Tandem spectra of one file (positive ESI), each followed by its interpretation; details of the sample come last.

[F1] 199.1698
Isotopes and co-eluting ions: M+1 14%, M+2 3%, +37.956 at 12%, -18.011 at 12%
strong (>30%): 69.0702 [C5H9+ loss of C7H14O2] 111.1171 [C8H15+ loss of C4H8O2]
medium (5-30%): 55.0546 [C4H7+ loss of C8H16O2] 71.0494 [C4H7O+ loss of C8H16O] 74.0966 83.0855 [C6H11+ loss of C6H12O2] 95.0858 [C7H11+ loss of C5H12O2] 116.9620 128.9958 145.0273 158.1543 190.0484
weak (<5%): 57.0701 67.0546 [C5H7+ loss of C7H16O2] 107.0854 [C8H11+ loss of C4H12O2] 115.8887 125.0959 [C8H13O+ loss of C4H10O]
Best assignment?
C12H23O2+; most likely C12H22O2 as [M+H]+. No structure assigned. tR 24.1 min. Collision energy 40.

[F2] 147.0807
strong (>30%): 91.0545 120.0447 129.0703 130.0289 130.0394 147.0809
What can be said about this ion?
C10H11O+; most likely C10H10O as [M+H]+. No structure assigned. The spectrum may be mixed. tR 24.1 min. Collision energy 40.

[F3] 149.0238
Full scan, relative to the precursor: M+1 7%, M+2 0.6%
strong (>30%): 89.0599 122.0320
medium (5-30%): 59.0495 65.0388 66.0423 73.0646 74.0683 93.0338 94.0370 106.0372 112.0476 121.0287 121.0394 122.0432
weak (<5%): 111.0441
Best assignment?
Ion formula probably C8H5O3+. Possibly formed in the source. Much of the strong signal is not assigned to this ion. tR 24.1 min. Collision energy 40.

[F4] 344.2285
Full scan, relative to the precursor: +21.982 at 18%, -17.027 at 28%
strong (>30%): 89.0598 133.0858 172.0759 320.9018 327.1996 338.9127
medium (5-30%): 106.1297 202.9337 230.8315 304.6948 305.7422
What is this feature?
Tentatively heptaethylene glycol, OCCOCCOCCOCCOCCOCCOCCO (C14H30O8, [M+NH4]+). tR 24.2 min. Collision energy 40.

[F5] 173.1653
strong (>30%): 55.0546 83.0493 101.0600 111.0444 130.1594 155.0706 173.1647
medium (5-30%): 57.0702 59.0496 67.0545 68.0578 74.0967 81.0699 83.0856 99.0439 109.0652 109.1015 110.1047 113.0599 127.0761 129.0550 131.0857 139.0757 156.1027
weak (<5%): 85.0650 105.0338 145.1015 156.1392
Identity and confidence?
C9H21N2O+; most likely C9H20N2O as [M+H]+. No structure assigned. The spectrum may be mixed. tR 24.2 min. Collision energy 40.

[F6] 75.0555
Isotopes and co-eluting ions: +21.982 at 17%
strong (>30%): 58.0291 [C2H4NO+ loss of NH3] 75.0554 [C2H7N2O+ precursor]
medium (5-30%): 51.7408
What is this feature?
C2H7N2O+; most likely C2H6N2O as [M+H]+. No structure assigned. A better scan would help confirm this. tR 24.1 min. Collision energy 40.
Ranked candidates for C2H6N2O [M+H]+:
- 13% Acethydrazide, CC(=O)NN
- 5% Methylurea, CNC(N)=O
- 5% Glycinamide, NCC(N)=O
- 77% other

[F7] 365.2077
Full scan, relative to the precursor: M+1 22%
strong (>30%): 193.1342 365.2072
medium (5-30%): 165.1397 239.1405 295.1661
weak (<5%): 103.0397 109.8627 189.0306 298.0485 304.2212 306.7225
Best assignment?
Tentative formulas, best first: C19H29N2O5+ 0.66. If right, neutral C19H28N2O5, [M+H]+. If C19H29N2O5+: fragment formulas: 295.1661 C15H23N2O4+, 239.1405 C12H19N2O3+, 193.1342 C11H17N2O+, 189.0306 C9H5N2O3+, 165.1397 C10H17N2+. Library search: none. tR 24.3 min. Collision energy 40.

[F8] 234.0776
strong (>30%): 144.9933 [C3H6NaO3S+ loss of C4H11NO] 217.1076 234.0776 [C7H17NNaO4S+ precursor]
medium (5-30%): 111.0445 [C6H7O2+ loss of CH10NNaO2S] 112.0736 [C4H11NNaO+ loss of C3H6O3S] 155.0708 173.0813
weak (<5%): 55.0547 83.0491 [C5H7O+ loss of C2H10NNaO3S] 101.0598 [C5H9O2+ loss of C2H8NNaO2S] 129.0551 [C6H9O3+ loss of CH8NNaOS] 178.1228 199.0971
Best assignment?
C7H17NNaO4S+; most likely C7H17NO4S as [M+Na]+. No structure assigned. Class: Organic sulfonic acids and derivatives. The spectrum may be mixed. tR 24.2 min. Collision energy 40.
Ranked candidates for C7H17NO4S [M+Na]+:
- 35% C[N+](C)(CCO)CCCS(=O)(=O)[O-]
- 65% other

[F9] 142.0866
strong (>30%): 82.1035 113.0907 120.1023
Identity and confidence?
Composition C7H12NO2+; not identified further. Much of the strong signal is not assigned to this ion. The spectrum may be mixed. tR 24.1 min. Collision energy 40.

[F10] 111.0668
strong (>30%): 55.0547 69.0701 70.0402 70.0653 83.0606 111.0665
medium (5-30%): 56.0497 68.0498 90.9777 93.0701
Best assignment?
Composition C4H7N4+; not identified further. The spectrum may be mixed. tR 24.1 min. Collision energy 40.

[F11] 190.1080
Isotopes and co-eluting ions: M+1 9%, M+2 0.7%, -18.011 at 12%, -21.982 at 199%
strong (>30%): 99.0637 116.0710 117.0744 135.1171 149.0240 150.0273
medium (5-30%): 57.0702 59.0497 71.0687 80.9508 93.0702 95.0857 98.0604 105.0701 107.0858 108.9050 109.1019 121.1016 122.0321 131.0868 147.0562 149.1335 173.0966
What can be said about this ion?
Ion formula probably C8H16NO4+. Much of the strong signal is not assigned to this ion. tR 24.3 min. Collision energy 40.

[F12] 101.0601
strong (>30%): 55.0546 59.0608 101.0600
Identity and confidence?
C5H9O2+; most likely C5H8O2 as [M+H]+. No structure assigned. The spectrum may be mixed. tR 24.2 min. Collision energy 40.

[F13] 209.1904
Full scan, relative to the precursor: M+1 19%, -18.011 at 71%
strong (>30%): 209.1902 [C14H25O+ precursor]
medium (5-30%): 57.0701 [C4H9+ loss of C10H16O] 59.0496 [C3H7O+ loss of C11H18] 67.0544 [C5H7+ loss of C9H18O] 83.0856 [C6H11+ loss of C8H14O] 93.0701 [C7H9+ loss of C7H16O] 95.0855 [C7H11+ loss of C7H14O] 97.0649 [C6H9O+ loss of C8H16] 107.0858 [C8H11+ loss of C6H14O] 109.1011 [C8H13+ loss of C6H12O] 117.9596 121.1013 [C9H13+ loss of C5H12O] 125.0961 [C8H13O+ loss of C6H12] 133.1016 135.0806 135.1171 [C10H15+ loss of C4H10O] 151.1121 [C10H15O+ loss of C4H10] 153.0698 153.1279 [C10H17O+ loss of C4H8] 163.1118 166.8369 201.9198
Best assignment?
C14H25O+; most likely C14H24O as [M+H]+. No structure assigned. tR 24.1 min. Collision energy 40.

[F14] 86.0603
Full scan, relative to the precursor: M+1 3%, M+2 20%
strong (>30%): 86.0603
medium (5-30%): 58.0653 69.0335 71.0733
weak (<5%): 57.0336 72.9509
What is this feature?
C4H8NO+; most likely C4H7NO as [M+H]+. No structure assigned. tR 24.2 min. Collision energy 40.

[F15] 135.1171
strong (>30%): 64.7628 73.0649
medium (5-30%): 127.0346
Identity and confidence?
Composition C10H15+; not identified further. Possibly formed in the source. Much of the strong signal is not assigned to this ion. The spectrum may be mixed. tR 24.2 min. Collision energy 40.

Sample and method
Acquired on: Thermo Q Exactive HF-X Orbitrap
Method: positive ion data-dependent MS/MS
Run type: pooled QC
Run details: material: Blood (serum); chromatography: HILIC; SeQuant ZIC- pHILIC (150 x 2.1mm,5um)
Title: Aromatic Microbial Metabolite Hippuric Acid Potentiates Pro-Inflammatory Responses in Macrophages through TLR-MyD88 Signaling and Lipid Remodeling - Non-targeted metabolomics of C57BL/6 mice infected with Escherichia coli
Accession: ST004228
